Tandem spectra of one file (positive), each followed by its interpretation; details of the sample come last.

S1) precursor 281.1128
strong (>30%): 120.0808 [C8H10N+]
medium (5-30%): 70.0290 [C3H4NO+] 74.0239 [C2H4NO2+] 166.0863 [C9H12NO2+] 235.1077 [C12H15N2O3+] 281.1127 [C13H17N2O5+ (precursor)]
Tentatively beta-aspartyl-phenylalanine, NC(CC(=O)NC(Cc1ccccc1)C(=O)O)C(=O)O (C13H16N2O5, [M+H]+). Eluted at 494 s.
Structure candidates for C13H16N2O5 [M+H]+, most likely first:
beta-aspartyl-phenylalanine, NC(CC(=O)NC(Cc1ccccc1)C(=O)O)C(=O)O, p=62%
Asp-Phe, NC(CC(=O)O)C(=O)NC(Cc1ccccc1)C(=O)O, p=5%
other, p=33%

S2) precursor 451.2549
strong (>30%): 72.0810 [C4H10N+] 143.1179 [C7H15N2O+] 171.1128 [C8H15N2O2+] 281.1492 [C14H21N2O4+]
medium (5-30%): 70.0655 [C4H8N+] 84.0808 [C5H10N+] 86.0965 [C5H12N+] 120.0807 [C8H10N+] 136.0757 [C8H10NO+] 182.0811 [C9H12NO3+] 225.1596 [C12H21N2O2+] 270.1805 [C13H24N3O3+]
weak (<5%): 235.1085 [C12H15N2O3+] 451.2585 [C22H35N4O6+ (precursor)]
Tentatively Aspergillide G, CC(N)C(=O)NC(C(=O)NC(C(=O)NC(Cc1ccc(O)cc1)C(=O)O)C(C)C)C(C)C or a related isomer (C22H34N4O6, [M+H]+). Eluted at 495 s.

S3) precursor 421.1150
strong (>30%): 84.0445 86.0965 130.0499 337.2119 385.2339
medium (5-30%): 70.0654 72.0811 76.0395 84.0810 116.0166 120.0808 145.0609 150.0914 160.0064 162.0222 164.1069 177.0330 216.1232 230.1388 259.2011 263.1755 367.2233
Low-mass fragments fit 164.1069 C10H14NO+, 150.0914 C9H12NO+, 145.0609 C5H9N2O3+, 130.0499 C5H8NO3+, 120.0808 C8H10N+, 86.0965 C5H12N+, 84.0810 C5H10N+, 84.0445 C4H6NO+, 76.0395 C2H6NO2+, 72.0811 C4H10N+, 70.0654 C4H8N+. Eluted at 496 s.

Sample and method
Organism or sample type: Penicillium
Acquired on: Q Exactive
Time: 1 month
Material: fungal Mycelia
Extract: methanol-water (1:1)
Method: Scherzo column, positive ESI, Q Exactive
Data set: Tomato Endophyte Positive Mode
